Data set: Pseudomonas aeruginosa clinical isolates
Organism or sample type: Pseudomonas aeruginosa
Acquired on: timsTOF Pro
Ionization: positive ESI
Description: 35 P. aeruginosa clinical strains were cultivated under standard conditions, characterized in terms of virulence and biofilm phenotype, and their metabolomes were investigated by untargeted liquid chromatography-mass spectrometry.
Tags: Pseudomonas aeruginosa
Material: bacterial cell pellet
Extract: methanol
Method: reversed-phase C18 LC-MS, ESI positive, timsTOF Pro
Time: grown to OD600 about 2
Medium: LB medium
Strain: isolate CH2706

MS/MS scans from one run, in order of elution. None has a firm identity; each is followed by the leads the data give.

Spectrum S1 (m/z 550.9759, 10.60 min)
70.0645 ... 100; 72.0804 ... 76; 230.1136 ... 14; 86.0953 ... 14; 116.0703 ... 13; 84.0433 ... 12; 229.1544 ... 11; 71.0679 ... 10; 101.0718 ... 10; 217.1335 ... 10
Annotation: Fragments with one fitting formula: 116.0703 C5H10NO2+, 72.0804 C4H10N+.

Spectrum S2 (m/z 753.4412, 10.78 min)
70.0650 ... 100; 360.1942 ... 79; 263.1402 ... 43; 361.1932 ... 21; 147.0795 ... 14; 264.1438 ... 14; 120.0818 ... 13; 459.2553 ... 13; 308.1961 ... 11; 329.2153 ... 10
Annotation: Fragments with one fitting formula: 70.0650 C4H8N+. Possible markers: 70.0650 (proline immonium).

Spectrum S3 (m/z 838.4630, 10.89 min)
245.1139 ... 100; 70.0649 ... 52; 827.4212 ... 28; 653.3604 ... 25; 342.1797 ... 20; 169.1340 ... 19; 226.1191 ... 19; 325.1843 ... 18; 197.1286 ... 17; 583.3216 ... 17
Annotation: Fragments with one fitting formula: 169.1340 C9H17N2O+, 70.0649 C4H8N+. Possible markers: 70.0649 (proline immonium).

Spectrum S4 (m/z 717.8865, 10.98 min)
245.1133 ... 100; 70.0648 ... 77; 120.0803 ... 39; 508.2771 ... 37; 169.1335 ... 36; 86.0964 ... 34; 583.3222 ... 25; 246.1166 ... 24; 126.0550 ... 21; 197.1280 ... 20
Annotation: Fragments with one fitting formula: 169.1335 C9H17N2O+, 126.0550 C6H8NO2+, 120.0803 C8H10N+, 86.0964 C5H12N+, 70.0648 C4H8N+. Possible markers: 120.0803 (phenylalanine immonium), 86.0964 (leucine or isoleucine immonium), 70.0648 (proline immonium).

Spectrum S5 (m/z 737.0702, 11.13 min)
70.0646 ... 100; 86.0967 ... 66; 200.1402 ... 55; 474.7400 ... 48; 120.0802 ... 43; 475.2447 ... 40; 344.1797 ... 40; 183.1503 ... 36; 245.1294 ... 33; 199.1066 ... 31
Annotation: Fragments with one fitting formula: 86.0967 C5H12N+. Possible markers: 86.0967 (leucine or isoleucine immonium).

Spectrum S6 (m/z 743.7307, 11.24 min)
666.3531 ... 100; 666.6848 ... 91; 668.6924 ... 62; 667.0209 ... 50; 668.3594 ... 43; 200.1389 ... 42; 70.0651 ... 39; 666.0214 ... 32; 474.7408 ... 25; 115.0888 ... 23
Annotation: Fragments with one fitting formula: 70.0651 C4H8N+. Possible markers: 70.0651 (proline immonium).

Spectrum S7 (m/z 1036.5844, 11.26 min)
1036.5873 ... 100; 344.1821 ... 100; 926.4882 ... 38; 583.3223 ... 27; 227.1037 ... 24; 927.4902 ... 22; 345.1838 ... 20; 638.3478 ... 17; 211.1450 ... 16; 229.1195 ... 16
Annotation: Unknown.

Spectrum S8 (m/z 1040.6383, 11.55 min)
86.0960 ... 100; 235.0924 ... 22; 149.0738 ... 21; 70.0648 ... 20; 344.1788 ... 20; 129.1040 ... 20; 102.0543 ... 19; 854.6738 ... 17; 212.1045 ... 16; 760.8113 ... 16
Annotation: Fragments with one fitting formula: 86.0960 C5H12N+, 70.0648 C4H8N+. Possible markers: 86.0960 (leucine or isoleucine immonium), 70.0648 (proline immonium).

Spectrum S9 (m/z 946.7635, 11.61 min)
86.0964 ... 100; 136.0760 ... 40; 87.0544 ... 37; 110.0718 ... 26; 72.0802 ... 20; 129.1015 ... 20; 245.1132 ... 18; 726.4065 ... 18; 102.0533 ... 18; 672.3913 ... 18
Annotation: Fragments with one fitting formula: 136.0760 C8H10NO+, 110.0718 C5H8N3+, 86.0964 C5H12N+. Possible markers: 136.0760 (tyrosine immonium), 110.0718 (histidine immonium), 86.0964 (leucine or isoleucine immonium).

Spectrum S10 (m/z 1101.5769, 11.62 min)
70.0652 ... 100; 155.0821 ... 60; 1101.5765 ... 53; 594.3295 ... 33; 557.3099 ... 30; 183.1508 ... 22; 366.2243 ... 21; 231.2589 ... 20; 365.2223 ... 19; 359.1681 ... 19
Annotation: Fragments with one fitting formula: 155.0821 C7H11N2O2+, 70.0652 C4H8N+. Possible markers: 70.0652 (proline immonium).

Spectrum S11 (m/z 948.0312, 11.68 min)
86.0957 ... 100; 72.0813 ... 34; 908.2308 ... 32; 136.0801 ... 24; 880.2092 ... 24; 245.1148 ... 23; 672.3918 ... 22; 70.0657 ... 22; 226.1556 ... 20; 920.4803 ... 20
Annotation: Fragments with one fitting formula: 72.0813 C4H10N+, 70.0657 C4H8N+. Possible markers: 70.0657 (proline immonium).

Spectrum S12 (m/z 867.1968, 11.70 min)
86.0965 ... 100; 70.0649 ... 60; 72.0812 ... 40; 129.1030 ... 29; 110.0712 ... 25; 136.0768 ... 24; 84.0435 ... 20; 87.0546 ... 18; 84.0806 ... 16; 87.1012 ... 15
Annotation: Fragments with one fitting formula: 110.0712 C5H8N3+, 86.0965 C5H12N+, 84.0806 C5H10N+, 72.0812 C4H10N+, 70.0649 C4H8N+. Possible markers: 110.0712 (histidine immonium), 86.0965 (leucine or isoleucine immonium), 84.0806 (lysine or pipecolate immonium).

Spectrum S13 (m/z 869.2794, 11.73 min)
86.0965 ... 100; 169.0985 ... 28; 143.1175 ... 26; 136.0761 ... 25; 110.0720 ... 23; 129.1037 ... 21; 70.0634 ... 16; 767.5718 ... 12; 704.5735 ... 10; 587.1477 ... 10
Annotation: Fragments with one fitting formula: 136.0761 C8H10NO+, 86.0965 C5H12N+. Possible markers: 136.0761 (tyrosine immonium), 86.0965 (leucine or isoleucine immonium).

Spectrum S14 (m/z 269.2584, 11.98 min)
72.0800 ... 100 = C4H10N+; 252.2298 ... 36; 55.0539 ... 19 = C4H7+; 97.1020 ... 17 = C7H13+; 79.0553 ... 15 = C6H7+; 73.0834 ... 13; 57.0315 ... 12; 109.0780 ... 11; 105.0436 ... 11; 147.9481 ... 10
Annotation: Likely formula C16H32N2O ([M+H]+, ion C16H33N2O+). Estimated probability 0.88.

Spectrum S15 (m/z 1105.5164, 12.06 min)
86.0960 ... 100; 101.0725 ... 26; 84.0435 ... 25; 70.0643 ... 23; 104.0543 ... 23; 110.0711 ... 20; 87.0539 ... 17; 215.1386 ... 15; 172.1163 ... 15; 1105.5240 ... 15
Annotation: Fragments with one fitting formula: 110.0711 C5H8N3+, 86.0960 C5H12N+. Possible markers: 110.0711 (histidine immonium), 86.0960 (leucine or isoleucine immonium).

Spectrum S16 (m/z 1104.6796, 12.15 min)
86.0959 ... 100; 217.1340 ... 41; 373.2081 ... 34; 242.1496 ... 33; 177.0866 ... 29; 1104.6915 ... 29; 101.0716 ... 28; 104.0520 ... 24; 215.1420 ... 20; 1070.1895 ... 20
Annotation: Fragments with one fitting formula: 101.0716 C4H9N2O+.

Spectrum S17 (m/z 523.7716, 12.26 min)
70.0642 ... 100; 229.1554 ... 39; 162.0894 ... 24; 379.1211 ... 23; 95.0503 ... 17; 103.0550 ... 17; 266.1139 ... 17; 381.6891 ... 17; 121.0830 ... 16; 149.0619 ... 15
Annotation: Unassigned.

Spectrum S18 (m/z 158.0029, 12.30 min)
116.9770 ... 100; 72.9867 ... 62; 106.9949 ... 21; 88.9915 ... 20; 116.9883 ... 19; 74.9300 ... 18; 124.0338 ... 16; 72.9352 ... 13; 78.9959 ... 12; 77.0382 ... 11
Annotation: Likely inorganic or metal-containing ion. Estimated probability 0.80.

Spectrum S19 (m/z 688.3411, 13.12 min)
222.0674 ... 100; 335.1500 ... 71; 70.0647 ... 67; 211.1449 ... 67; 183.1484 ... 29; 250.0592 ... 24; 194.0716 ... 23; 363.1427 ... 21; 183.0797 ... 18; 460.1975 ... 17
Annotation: Fragments with one fitting formula: 70.0647 C4H8N+. Possible markers: 70.0647 (proline immonium).

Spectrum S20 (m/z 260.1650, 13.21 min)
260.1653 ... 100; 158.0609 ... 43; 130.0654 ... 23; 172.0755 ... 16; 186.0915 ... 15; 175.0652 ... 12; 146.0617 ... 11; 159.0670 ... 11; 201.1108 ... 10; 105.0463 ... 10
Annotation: Likely formula C16H21NO2 ([M+H]+, ion C16H22NO2+).

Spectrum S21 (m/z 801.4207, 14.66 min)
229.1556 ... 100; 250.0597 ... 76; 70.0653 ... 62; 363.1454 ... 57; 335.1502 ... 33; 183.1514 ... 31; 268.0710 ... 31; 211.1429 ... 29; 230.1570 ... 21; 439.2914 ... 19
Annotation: Fragments with one fitting formula: 70.0653 C4H8N+. Possible markers: 70.0653 (proline immonium).

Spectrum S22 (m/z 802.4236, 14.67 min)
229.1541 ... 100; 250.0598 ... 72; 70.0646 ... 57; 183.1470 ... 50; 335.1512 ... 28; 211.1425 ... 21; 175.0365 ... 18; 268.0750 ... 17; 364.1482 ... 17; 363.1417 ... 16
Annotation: Fragments with one fitting formula: 70.0646 C4H8N+. Possible markers: 70.0646 (proline immonium).

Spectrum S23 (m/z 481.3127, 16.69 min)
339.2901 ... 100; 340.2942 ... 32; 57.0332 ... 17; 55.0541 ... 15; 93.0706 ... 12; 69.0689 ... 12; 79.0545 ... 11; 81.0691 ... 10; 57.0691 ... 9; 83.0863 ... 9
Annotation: Ion formula C23H47NO7P+; adduct and structure open. What was isolated is the M+1 isotope of that ion. Estimated probability 0.96.

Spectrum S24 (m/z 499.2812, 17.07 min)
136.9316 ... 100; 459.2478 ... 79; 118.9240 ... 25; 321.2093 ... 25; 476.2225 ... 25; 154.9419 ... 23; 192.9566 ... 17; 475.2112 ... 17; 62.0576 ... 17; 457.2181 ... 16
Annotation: Unknown.

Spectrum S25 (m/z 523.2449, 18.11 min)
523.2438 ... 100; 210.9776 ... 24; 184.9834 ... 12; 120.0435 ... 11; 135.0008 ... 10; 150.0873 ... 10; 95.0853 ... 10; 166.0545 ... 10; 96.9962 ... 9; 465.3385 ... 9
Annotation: Fragments with one fitting formula: 95.0853 C7H11+.

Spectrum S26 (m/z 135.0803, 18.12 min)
77.0384 ... 100 = C6H5+; 95.0494 ... 72 = C6H7O+; 105.0453 ... 58; 107.0488 ... 39 = C7H7O+; 135.0803 ... 33 = C9H11O+ precursor; 51.0207 ... 19; 50.0158 ... 13 = C4H2+•; 79.0549 ... 13 = C6H7+; 108.0560 ... 10; 95.0155 ... 8
Annotation: Ion formula probably C9H11O+. May be an in-source fragment. Estimated probability 0.73.

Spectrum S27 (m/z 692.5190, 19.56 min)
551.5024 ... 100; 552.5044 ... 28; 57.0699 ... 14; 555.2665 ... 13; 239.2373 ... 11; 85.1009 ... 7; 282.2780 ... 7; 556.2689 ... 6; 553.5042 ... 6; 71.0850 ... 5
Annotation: Fragments with one fitting formula: 85.1009 C6H13+, 57.0699 C4H9+.

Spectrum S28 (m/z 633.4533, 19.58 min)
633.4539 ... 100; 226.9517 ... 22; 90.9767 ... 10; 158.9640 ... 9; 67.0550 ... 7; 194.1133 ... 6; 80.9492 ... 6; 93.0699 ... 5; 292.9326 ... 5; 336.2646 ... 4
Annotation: Fragments with one fitting formula: 93.0699 C7H9+.

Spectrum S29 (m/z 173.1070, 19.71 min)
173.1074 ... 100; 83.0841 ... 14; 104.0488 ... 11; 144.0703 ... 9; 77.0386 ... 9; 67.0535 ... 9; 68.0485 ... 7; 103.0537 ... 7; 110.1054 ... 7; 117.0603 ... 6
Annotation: Ion formula probably C11H13N2+.

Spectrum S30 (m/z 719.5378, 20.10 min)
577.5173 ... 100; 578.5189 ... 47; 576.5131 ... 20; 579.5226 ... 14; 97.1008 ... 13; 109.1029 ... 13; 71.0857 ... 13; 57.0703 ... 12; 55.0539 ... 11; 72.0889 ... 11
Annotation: Ion formula probably C43H76O6P+. This scan alone may not settle the call.
